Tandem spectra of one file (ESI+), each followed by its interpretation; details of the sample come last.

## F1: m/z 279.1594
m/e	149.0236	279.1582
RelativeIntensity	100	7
ion	C8H5O3+	C16H23O4+ (precursor)
Annotation: Likely formula C16H22O4 ([M+H]+, ion C16H23O4+). Class: Benzene and substituted derivatives. tR 1059 s.
Possible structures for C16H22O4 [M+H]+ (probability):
0.35 Dibutyl phthalate, CCCCOC(=O)c1ccccc1C(=O)OCCCC
0.07 Diisobutyl phthalate, CC(C)COC(=O)c1ccccc1C(=O)OCC(C)C
0.06 Octyl hydrogen phthalate, CCCCCCCCOC(=O)c1ccccc1C(=O)O
0.52 none of these

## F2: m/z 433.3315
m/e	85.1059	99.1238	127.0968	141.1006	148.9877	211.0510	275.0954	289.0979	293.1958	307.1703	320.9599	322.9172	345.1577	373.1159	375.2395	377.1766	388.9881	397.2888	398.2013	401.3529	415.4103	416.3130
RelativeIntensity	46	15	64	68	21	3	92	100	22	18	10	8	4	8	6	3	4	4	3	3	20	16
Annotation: Ion formula probably C27H45O4+. A better scan would help confirm this. Much of the strong signal is not assigned to this ion. tR 1067 s.

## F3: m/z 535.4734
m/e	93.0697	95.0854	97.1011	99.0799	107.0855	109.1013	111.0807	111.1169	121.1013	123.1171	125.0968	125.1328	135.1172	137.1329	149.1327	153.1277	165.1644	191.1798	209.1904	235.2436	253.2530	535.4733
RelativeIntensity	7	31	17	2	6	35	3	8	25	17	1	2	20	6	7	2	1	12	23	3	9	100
ion	C7H9+	C7H11+	C7H13+	C6H11O+	C8H11+	C8H13+	C7H11O+	C8H15+	C9H13+	C9H15+	-	C9H17+	C10H15+	C10H17+	C11H17+	C10H17O+	C12H21+	C14H23+	C14H25O+	-	C17H33O+	C34H63O4+ (precursor)
Annotation: Ion formula probably C34H63O4+. tR 1073 s.

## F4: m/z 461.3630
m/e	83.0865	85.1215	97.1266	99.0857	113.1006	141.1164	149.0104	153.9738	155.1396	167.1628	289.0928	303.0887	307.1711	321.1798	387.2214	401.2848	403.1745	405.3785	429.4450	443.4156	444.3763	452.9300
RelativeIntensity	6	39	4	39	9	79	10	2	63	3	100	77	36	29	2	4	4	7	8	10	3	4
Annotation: Ion formula probably C29H49O4+. A better scan would help confirm this. Much of the strong signal is not assigned to this ion. tR 1074 s.

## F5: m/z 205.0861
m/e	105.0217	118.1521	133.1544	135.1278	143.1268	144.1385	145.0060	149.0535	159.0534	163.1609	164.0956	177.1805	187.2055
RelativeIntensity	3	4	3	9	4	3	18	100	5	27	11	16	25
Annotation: Ion formula C12H13O3+; adduct and structure open. A better scan would help confirm this. Much of the strong signal is not assigned to this ion. tR 1075 s.

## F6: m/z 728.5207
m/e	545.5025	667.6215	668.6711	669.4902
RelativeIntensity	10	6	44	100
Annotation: Ion formula C38H76NNaO8P+; adduct and structure open. A better scan would help confirm this. tR 1082 s.

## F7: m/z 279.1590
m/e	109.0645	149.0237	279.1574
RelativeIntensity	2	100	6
ion	-	C8H5O3+	C16H23O4+ (precursor)
Annotation: Likely formula C16H22O4 ([M+H]+, ion C16H23O4+). Class: Benzene and substituted derivatives. tR 1086 s.
Possible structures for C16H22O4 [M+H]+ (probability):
0.30 Diisobutyl phthalate, CC(C)COC(=O)c1ccccc1C(=O)OCC(C)C
0.07 Dibutyl phthalate, CCCCOC(=O)c1ccccc1C(=O)OCCCC
0.03 MEHP, CCCCC(CC)COC(=O)c1ccccc1C(=O)O
0.03 Octyl hydrogen phthalate, CCCCCCCCOC(=O)c1ccccc1C(=O)O
0.57 none of these

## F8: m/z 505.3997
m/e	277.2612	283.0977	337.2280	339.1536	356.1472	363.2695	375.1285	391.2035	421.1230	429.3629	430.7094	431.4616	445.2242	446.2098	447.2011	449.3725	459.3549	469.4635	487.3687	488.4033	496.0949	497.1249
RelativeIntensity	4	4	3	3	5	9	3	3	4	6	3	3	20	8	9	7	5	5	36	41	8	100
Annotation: Ion formula probably C30H53N2O4+. A better scan would help confirm this. tR 1088 s.

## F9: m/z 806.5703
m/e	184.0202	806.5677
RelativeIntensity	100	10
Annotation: Ion formula probably C46H81NO8P+. A better scan would help confirm this. tR 1091 s.

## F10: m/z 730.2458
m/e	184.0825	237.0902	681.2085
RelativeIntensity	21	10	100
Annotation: Tentative formulas, best first: C34H40N3O15+ (83% of fragment height). tR 1113 s.

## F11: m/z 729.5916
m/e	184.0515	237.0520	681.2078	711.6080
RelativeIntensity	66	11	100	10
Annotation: Ion formula probably C41H82N2O6P+. A better scan would help confirm this. Much of the strong signal is not assigned to this ion. tR 1113 s.

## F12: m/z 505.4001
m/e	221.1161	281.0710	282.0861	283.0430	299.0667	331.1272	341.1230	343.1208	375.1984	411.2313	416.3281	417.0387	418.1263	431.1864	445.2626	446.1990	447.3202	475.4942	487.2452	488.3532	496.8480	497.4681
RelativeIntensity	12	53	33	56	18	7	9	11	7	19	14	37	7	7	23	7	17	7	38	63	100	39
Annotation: Ion formula probably C30H53N2O4+. A better scan would help confirm this. Much of the strong signal is not assigned to this ion. tR 1119 s.

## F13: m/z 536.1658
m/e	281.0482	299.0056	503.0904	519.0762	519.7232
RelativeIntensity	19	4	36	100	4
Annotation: Likely siloxane background ion. A better scan would help confirm this. tR 1121 s.

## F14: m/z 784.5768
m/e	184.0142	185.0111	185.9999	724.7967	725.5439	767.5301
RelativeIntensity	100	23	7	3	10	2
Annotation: Ion formula probably C44H81NO8P+. The selected precursor is its M+2 isotope peak. tR 1122 s.

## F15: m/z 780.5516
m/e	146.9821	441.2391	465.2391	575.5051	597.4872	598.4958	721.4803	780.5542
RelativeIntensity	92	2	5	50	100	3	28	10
ion	C2H5NaO4P+	-	C23H39NaO6P+	C37H67O4+	-	-	C39H71NaO8P+ loss of C3H9N	C42H80NNaO8P+ (precursor)
Annotation: Likely formula C42H80NO8P ([M+Na]+, ion C42H80NNaO8P+). Class: Glycerophospholipids. tR 1126 s.

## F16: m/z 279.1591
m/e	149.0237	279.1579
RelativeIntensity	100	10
ion	C8H5O3+	C16H23O4+ (precursor)
Annotation: [M+H]+ of C16H22O4; a weak lead is Dibutyl phthalate, CCCCOC(=O)c1ccccc1C(=O)OCCCC or something close to it. Class: Benzene and substituted derivatives. tR 1127 s.
Possible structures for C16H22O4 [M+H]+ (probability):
0.53 Dibutyl phthalate, CCCCOC(=O)c1ccccc1C(=O)OCCCC
0.05 Octyl hydrogen phthalate, CCCCCCCCOC(=O)c1ccccc1C(=O)O
0.05 Diisobutyl phthalate, CC(C)COC(=O)c1ccccc1C(=O)OCC(C)C
0.37 none of these

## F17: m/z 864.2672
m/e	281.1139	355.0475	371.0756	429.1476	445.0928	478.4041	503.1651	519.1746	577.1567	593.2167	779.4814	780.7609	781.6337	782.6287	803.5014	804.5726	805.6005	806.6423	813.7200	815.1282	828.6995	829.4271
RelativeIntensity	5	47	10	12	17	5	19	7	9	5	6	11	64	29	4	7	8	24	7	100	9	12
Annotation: Likely siloxane background ion. A better scan would help confirm this. tR 1130 s.

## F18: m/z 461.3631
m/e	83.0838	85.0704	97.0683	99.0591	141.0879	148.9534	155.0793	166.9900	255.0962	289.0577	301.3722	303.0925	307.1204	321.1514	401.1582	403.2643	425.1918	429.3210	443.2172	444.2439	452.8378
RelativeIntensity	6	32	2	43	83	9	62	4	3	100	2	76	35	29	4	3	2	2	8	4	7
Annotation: Ion formula C29H49O4+; adduct and structure open. A better scan would help confirm this. Much of the strong signal is not assigned to this ion. tR 1140 s.

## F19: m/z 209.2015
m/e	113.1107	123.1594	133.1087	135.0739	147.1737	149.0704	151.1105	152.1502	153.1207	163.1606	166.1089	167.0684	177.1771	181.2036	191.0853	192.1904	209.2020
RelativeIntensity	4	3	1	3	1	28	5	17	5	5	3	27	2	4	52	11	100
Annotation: Ion formula C13H25N2+; adduct and structure open. A better scan would help confirm this. tR 1142 s.

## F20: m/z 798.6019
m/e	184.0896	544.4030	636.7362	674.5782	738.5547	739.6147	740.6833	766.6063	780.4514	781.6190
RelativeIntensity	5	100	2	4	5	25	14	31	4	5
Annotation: Ion formula C45H85NO8P+; adduct and structure open. A better scan would help confirm this. tR 1154 s.

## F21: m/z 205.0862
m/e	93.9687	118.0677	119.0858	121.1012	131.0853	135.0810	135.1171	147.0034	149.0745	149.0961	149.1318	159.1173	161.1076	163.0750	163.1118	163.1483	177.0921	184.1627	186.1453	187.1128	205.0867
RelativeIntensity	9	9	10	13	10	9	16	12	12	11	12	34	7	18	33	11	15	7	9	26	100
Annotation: Ion formula C12H13O3+; adduct and structure open. A better scan would help confirm this. tR 1154 s.

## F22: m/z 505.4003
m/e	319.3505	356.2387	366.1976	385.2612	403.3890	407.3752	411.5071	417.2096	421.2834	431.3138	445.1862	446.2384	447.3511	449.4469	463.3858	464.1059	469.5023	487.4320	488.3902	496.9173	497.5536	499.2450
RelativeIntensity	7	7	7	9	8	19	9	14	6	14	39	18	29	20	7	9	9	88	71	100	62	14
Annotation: Ion formula probably C30H53N2O4+. A better scan would help confirm this. tR 1160 s.

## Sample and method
Species: Homo sapiens
Mass spectrometer: LTQ Velos ETD
Material: cerebrospinal fluid
Clinical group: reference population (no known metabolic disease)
Method: lipidomics LC-MS/MS positive mode
Title: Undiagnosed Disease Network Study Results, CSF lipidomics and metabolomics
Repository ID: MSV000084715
